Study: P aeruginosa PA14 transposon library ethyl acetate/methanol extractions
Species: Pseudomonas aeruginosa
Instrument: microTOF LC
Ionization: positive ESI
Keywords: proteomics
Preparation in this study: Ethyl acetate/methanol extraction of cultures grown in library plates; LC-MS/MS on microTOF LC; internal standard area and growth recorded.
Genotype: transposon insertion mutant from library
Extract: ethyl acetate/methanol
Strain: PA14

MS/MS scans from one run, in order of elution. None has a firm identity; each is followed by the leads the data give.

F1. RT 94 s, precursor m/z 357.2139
339.193|13
296.061|6
259.093|7
245.132|8
244.130|100 "C10H18N3O4+"
227.103|5 "C10H15N2O4+"
211.138|8 "C6H19N4O4+"
209.096|15
148.066|6
147.081|27 "C10H11O+"
130.050|9 "C5H8NO3+"
129.111|18
116.067|10
112.091|8
102.043|7
86.095|28 "C5H12N+"
86.054|8
84.085|8
70.068|18
Tentatively Ile-Pro-Gln, CCC(C)C(N)C(=O)N1CCCC1C(=O)NC(CCC(N)=O)C(=O)O or a related isomer (C16H28N4O5, [M+H]+).
Possible structures for C16H28N4O5 [M+H]+ (probability): Ile-Pro-Gln, CCC(C)C(N)C(=O)N1CCCC1C(=O)NC(CCC(N)=O)C(=O)O (0.38); Leu-Pro-Gln, CC(C)CC(N)C(=O)N1CCCC1C(=O)NC(CCC(N)=O)C(=O)O (0.20); not listed (0.42)

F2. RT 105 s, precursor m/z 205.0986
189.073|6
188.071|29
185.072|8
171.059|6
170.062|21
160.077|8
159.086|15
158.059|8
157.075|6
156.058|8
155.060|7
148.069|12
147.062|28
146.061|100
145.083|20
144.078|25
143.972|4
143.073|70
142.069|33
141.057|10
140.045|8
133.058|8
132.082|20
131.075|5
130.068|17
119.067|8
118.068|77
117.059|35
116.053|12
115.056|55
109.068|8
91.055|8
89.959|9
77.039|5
Likely formula C11H12N2O2 ([M+H]+, ion C11H13N2O2+). Some main peaks are unassigned, so the spectrum may be mixed.

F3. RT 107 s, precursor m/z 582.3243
582.327|38 "C26H44N7O8+ (precursor)"
537.324|7
497.034|6
466.239|10
465.240|15 "C21H33N6O6+"
462.539|9
453.197|6 "C20H29N4O8+"
447.057|6
437.255|6
368.190|11
352.169|7
351.165|26
343.238|13
333.142|9
292.093|7
257.162|6
250.103|8
244.160|10
241.132|13
240.124|28
226.131|6
225.115|7 "C13H13N4+"
222.091|8 "C15H12NO+"
215.141|100
212.102|10 "C9H14N3O3+"
196.109|11
195.109|8 "C5H15N4O4+"
169.087|6 "C9H13O3+"
167.153|9 "C10H19N2+"
156.070|7
130.112|15
130.047|6
129.101|89
116.074|9
85.084|8
84.079|12 "C5H10N+"
Likely formula C26H43N7O8 ([M+H]+, ion C26H44N7O8+). A better scan would help confirm this.
Possible structures for C26H43N7O8 [M+H]+ (probability): CC(C)C(NC(=O)C1CCCN1C(=O)C(CCCCN)NC(=O)C(CCC(N)=O)NC(=O)C1CCC(=O)N1)C(=O)O (in silico) (0.12); not listed (0.88)

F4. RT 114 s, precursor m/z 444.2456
360.158|8
313.182|7
293.152|7 "C15H21N2O4+"
259.125|8 "C6H19N4O7+"
245.125|17 "C9H17N4O4+"
244.130|82
234.108|8 "C8H16N3O5+"
232.103|7 "C7H14N5O4+"
231.110|11 "C8H15N4O4+"
230.115|100 "C9H16N3O4+"
227.106|42 "C15H15O2+"
226.121|8 "C15H16NO+"
220.076|8 "C15H10NO+"
213.099|21
203.096|7
197.123|20 "C5H17N4O4+"
195.081|7 "C14H11O+"
186.178|7
185.158|19
185.084|7
184.111|15 "C13H14N+"
174.123|9 "C7H16N3O2+"
173.130|44 "C8H17N2O2+"
169.138|21
148.085|7 "C8H10N3+"
147.076|14 "C5H11N2O3+"
143.094|7 "C5H11N4O+"
133.059|12
125.073|7
116.067|8
110.083|7
86.103|18
84.050|8
83.060|7 "C4H7N2+"
72.081|7 "C4H10N+"
70.065|23 "C4H8N+"
Likely formula C19H33N5O7 ([M+H]+, ion C19H34N5O7+). A better scan would help confirm this.
Possible structures for C19H33N5O7 [M+H]+ (probability): CC(C)C(NC(=O)C1CCCN1C(=O)C(NC(=O)C(N)CCC(N)=O)C(C)O)C(=O)O (in silico) (0.10); not listed (0.90)

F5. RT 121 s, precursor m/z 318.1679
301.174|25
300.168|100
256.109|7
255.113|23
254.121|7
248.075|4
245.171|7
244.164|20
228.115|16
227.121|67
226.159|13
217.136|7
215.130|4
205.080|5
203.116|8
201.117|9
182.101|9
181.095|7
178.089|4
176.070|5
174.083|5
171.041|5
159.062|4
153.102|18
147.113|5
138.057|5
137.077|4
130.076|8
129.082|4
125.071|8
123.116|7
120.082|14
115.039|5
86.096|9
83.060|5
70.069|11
Ion formula probably C18H24NO4+. A better scan would help confirm this. Some main peaks are unassigned, so the spectrum may be mixed.

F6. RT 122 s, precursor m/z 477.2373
369.204|6
333.105|5
312.099|5
295.152|4
282.162|4
281.085|5
277.158|5
261.120|7
255.097|5
249.094|14
244.106|6
242.143|4
233.093|6
230.155|15
229.153|100 "C11H21N2O3+"
219.084|4
218.132|4 "C9H20N3OS+"
216.098|4 "C8H14N3O4+"
214.053|23 "C9H12NO3S+"
200.107|4 "C13H14NO+"
188.041|8
187.079|7 "C9H15O2S+"
176.116|5
171.066|5
169.071|4
167.086|6
159.078|6
157.098|9 "C7H13N2O2+"
151.064|23
150.051|11 "C3H8N3O4+"
141.065|12 "C6H9N2O2+"
138.057|5 "C4H12NO2S+"
120.042|4
86.096|8 "C5H12N+"
84.050|4
70.068|8
Likely formula C20H36N4O7S ([M+H]+, ion C20H37N4O7S+). A better scan would help confirm this.

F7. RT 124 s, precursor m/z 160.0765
160.076|100 "C10H10NO+ (precursor)"
158.062|3
145.052|2
144.040|3
143.063|3
142.066|5 "C10H8N+"
132.079|3
131.071|5
130.064|5 "C9H8N+"
119.066|2
118.065|12 "C8H8N+"
117.059|14
116.046|3
115.055|11 "C9H7+"
105.061|3
95.047|13
93.056|2
92.057|2
91.058|3
90.049|3
89.042|3
79.054|4 "C6H7+"
Likely formula C10H9NO ([M+H]+, ion C10H10NO+).
Possible structures for C10H9NO [M+H]+ (probability): Hydroxymethylquinoline, Cc1cc(O)c2ccccc2n1 (0.22); 8-Hydroxyquinaldine, Cc1ccc2cccc(O)c2n1 (0.11); tiliquinol, Cc1ccc(O)c2ncccc12 (0.06); 2-methylquinolin-5-ol, Cc1ccc2c(O)cccc2n1 (0.05); not listed (0.56)

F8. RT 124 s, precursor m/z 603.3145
603.314|4 "C29H43N6O8+ (precursor)"
504.241|4 "C24H34N5O7+"
457.231|3
407.186|11
360.188|3
342.180|5
302.091|2
299.151|2
287.133|4
261.125|6
245.123|11 "C9H17N4O4+"
244.130|100 "C10H18N3O4+"
233.130|5
227.102|6
215.154|2
198.136|3
197.128|16 "C10H17N2O2+"
183.124|2
170.133|3
169.134|10 "C9H17N2O+"
147.080|6 "C10H11O+"
120.063|2
115.087|2
110.076|3
[M+H]+ of C29H42N6O8; probably CC(C)C(N)C(=O)N1CCCC1C(=O)NC(Cc1ccc(O)cc1)C(=O)N1CCCC1C(=O)NC(CCC(N)=O)C(=O)O or a near isomer. Likely class: Polypeptides.
Possible structures for C29H42N6O8 [M+H]+ (probability): CC(C)C(N)C(=O)N1CCCC1C(=O)NC(Cc1ccc(O)cc1)C(=O)N1CCCC1C(=O)NC(CCC(N)=O)C(=O)O (0.75); not listed (0.25)

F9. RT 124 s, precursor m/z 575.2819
444.205|11
429.213|31
428.211|100
376.190|11
359.206|10
349.173|10
342.177|21
341.187|16
331.161|40
267.141|11
249.092|10
245.124|33 "C9H17N4O4+"
244.134|30 "C15H18NO2+"
236.111|12 "C9H18NO6+"
234.102|19 "C15H12N3+"
231.113|20 "C13H15N2O2+"
230.111|29
229.158|17 "C16H21O+"
226.122|62 "C15H16NO+"
221.126|10
218.134|22
217.131|83
216.138|17 "C14H18NO+"
215.142|24 "C15H19O+"
206.038|11
199.071|11
195.116|14 "C15H15+"
187.106|10 "C8H15N2O3+"
167.071|12 "C9H11O3+"
155.045|11 "C6H7N2O3+"
147.070|12
126.054|13 "C6H8NO2+"
120.082|36 "C8H10N+"
87.056|14 "C3H7N2O+"
71.072|10
70.061|25
Ion formula probably C27H39N6O8+.
Possible structures for C27H38N6O8 [M+H]+ (probability): NC(=O)CCC(NC(=O)C1CCCN1C(=O)C1CCCN1C(=O)C(N)Cc1ccccc1)C(=O)NC(CO)C(=O)O (0.21); not listed (0.79)

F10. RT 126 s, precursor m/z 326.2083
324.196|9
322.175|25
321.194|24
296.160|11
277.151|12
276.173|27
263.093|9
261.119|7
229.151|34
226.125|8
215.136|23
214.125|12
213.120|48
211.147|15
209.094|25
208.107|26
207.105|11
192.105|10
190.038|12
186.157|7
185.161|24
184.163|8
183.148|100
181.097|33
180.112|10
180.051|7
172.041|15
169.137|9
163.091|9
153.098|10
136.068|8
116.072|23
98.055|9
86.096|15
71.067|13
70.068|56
Ion formula probably C16H28N3O4+.

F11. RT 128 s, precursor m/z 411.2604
382.173|6
379.134|6
368.136|7
333.105|6
327.210|7
298.171|11
292.159|7
265.141|6 "C15H21O4+"
258.069|8
252.174|9 "C18H22N+"
244.135|16
240.065|8
239.137|7
231.123|7 "C11H19O5+"
215.165|9 "C12H23O3+"
214.132|12
213.124|100 "C10H17N2O3+"
211.130|7 "C7H19N2O5+"
199.143|7 "C10H19N2O2+"
199.049|6 "C11H7N2O2+"
198.128|8
197.124|22 "C5H17N4O4+"
191.086|12 "C15H11+"
182.161|6
181.102|7 "C14H13+"
172.068|8
171.149|7 "C9H19N2O+"
169.054|5
166.109|7 "C6H16NO4+"
147.117|5 "C11H15+"
136.076|7 "C8H10NO+"
135.051|6
116.069|7
111.101|9
86.096|6 "C5H12N+"
70.064|19 "C4H8N+"
Tentatively CC(C)C(N)C(=O)NC(C(=O)N1CCCC1C(=O)N1CCCC1C(=O)O)C(C)C or a related isomer (C20H34N4O5, [M+H]+).
Possible structures for C20H34N4O5 [M+H]+ (probability): CC(C)C(N)C(=O)NC(C(=O)N1CCCC1C(=O)N1CCCC1C(=O)O)C(C)C (0.69); not listed (0.31)

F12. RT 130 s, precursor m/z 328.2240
324.092|3
322.167|5
321.184|5
276.173|9 "C15H22N3O2+"
259.076|3
250.147|4
230.158|19
229.154|100 "C11H21N2O3+"
216.135|5 "C9H18N3O3+"
215.140|17 "C10H19N2O3+"
214.140|4
213.124|19 "C10H17N2O3+"
212.139|5 "C10H18N3O2+"
211.136|3
209.106|5
208.111|6
195.045|3
190.037|3
187.133|3
184.156|6
183.144|15
181.096|4
180.042|4
175.082|3
169.129|16
167.153|6 "C10H19N2+"
150.116|3
120.079|4
116.073|11
110.076|3
95.062|4
86.098|10 "C5H12N+"
83.063|4
72.080|4
70.067|19 "C4H8N+"
68.048|4
Tentatively Ile-Pro-Val, CCC(C)C(N)C(=O)N1CCCC1C(=O)NC(C(=O)O)C(C)C or a related isomer (C16H29N3O4, [M+H]+).
Possible structures for C16H29N3O4 [M+H]+ (probability): Diprotin B, CC(C)CC(NC(=O)C1CCCN1C(=O)C(N)C(C)C)C(=O)O (0.30); CCC(C)C(NC(=O)C1CCCN1C(=O)C(N)C(C)C)C(=O)O (0.30); Ile-Pro-Val, CCC(C)C(N)C(=O)N1CCCC1C(=O)NC(C(=O)O)C(C)C (0.06); not listed (0.34)

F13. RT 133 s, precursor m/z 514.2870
505.854|10
416.214|27
415.215|100 "C18H31N4O7+"
401.215|13
397.208|13 "C18H29N4O6+"
383.192|22
369.206|19
318.183|10
313.147|9
302.128|22 "C7H20N5O8+"
300.152|12
289.083|12
285.128|14 "C9H21N2O8+"
284.120|66 "C7H18N5O7+"
263.068|10
262.139|9 "C10H20N3O5+"
261.149|21 "C16H21O3+"
256.122|16 "C13H14N5O+"
247.128|10 "C10H19N2O5+"
244.146|9 "C14H18N3O+"
243.132|27
241.102|9
229.151|16
227.128|10
226.122|10 "C15H16NO+"
197.128|52 "C10H17N2O2+"
196.043|10
187.075|31 "C12H11O2+"
169.128|26
168.077|10 "C7H10N3O2+"
155.081|35 "C7H11N2O2+"
141.097|9
136.075|9 "C8H10NO+"
127.089|18
115.087|9 "C5H11N2O+"
70.067|18
Likely formula C23H39N5O8 ([M+H]+, ion C23H40N5O8+). A better scan would help confirm this.

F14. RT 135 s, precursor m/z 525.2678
506.284|4
488.280|5
476.934|5
462.237|5 "C22H32N5O6+"
461.730|6
461.210|5 "C21H29N6O6+"
440.704|4
415.959|5
394.145|5 "C19H24NO8+"
380.206|5
335.691|5
325.056|4 "C10H9N6O7+"
314.174|21
302.124|5
296.126|4 "C13H18N3O5+"
288.087|5
283.160|5 "C9H23N4O6+"
259.093|5
253.095|4
245.138|16
244.128|100 "C10H18N3O4+"
237.081|4 "C6H13N4O6+"
234.136|5
229.151|6
227.106|14
226.121|7
217.115|5
213.091|4 "C14H13O2+"
204.093|4
199.107|4 "C9H15N2O3+"
197.124|5 "C5H17N4O4+"
185.184|6
147.076|8 "C5H11N2O3+"
130.054|8
129.103|10 "C6H13N2O+"
72.086|5
Likely formula C23H36N6O8 ([M+H]+, ion C23H37N6O8+). Likely class: Polypeptides. A better scan would help confirm this.

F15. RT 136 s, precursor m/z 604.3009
604.298|12 "C29H42N5O9+ (precursor)"
491.234|4
490.239|15
489.232|55 "C24H33N4O7+"
462.239|7
461.235|18 "C23H33N4O6+"
442.239|5 "C22H36NO8+"
441.230|26
361.194|15
360.191|56
343.175|6
342.183|19
327.174|13
326.170|100
314.177|5 "C19H24NO3+"
298.171|6 "C9H24N5O6+"
293.110|7
262.126|18
261.123|96 "C14H17N2O3+"
245.117|9 "C15H17O3+"
244.130|9 "C10H18N3O4+"
234.130|10
233.129|65 "C13H17N2O2+"
229.122|18 "C15H17O2+"
228.111|7
227.103|76 "C10H15N2O4+"
201.122|6 "C9H17N2O3+"
198.132|10
197.128|38 "C10H17N2O2+"
181.096|8
169.133|47 "C9H17N2O+"
137.079|5
136.077|43 "C8H10NO+"
116.072|9 "C5H10NO2+"
72.085|5
70.067|7
[M+H]+ of C29H41N5O9; probably beta-casochemotide-1, CC(C)C(NC(=O)C1CCCN1C(=O)C(N)Cc1ccc(O)cc1)C(=O)NC(CCC(=O)O)C(=O)N1CCCC1C(=O)O or a near isomer.
Possible structures for C29H41N5O9 [M+H]+ (probability): beta-casochemotide-1, CC(C)C(NC(=O)C1CCCN1C(=O)C(N)Cc1ccc(O)cc1)C(=O)NC(CCC(=O)O)C(=O)N1CCCC1C(=O)O (0.74); not listed (0.26)

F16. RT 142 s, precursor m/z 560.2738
489.231|3
413.220|3
392.179|7
360.186|2
316.166|7
298.149|3
288.163|3
247.118|2
246.114|11 "C14H16NO3+"
245.115|100
217.131|8
169.097|31 "C8H13N2O2+"
142.106|3
141.102|20 "C7H13N2O+"
120.080|7 "C8H10N+"
[M+H]+ of C27H37N5O8; probably CC(N)C(=O)N1CCCC1C(=O)NC(Cc1ccccc1)C(=O)N1CCCC1C(=O)NC(CCC(=O)O)C(=O)O or a near isomer.
Possible structures for C27H37N5O8 [M+H]+ (probability): CC(N)C(=O)N1CCCC1C(=O)NC(Cc1ccccc1)C(=O)N1CCCC1C(=O)NC(CCC(=O)O)C(=O)O (0.77); not listed (0.23)
